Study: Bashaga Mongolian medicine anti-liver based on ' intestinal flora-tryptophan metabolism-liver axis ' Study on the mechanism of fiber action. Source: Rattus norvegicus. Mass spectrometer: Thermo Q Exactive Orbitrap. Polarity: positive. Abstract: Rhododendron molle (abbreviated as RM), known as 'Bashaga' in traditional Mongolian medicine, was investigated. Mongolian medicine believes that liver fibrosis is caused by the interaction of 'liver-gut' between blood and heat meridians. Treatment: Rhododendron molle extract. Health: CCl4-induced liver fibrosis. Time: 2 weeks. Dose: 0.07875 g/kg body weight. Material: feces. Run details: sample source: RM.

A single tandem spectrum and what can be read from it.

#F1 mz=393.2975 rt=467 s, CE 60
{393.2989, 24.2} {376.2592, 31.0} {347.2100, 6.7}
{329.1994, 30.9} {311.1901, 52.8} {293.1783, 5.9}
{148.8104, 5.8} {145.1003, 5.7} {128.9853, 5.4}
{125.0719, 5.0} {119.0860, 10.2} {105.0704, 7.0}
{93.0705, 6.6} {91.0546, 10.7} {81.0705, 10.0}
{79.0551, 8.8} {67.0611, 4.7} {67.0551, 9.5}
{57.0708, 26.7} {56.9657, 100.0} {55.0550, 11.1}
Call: Composition C22H42NaO4+; not identified further. This scan alone may not settle the call. Much of the strong signal is not assigned to this ion.
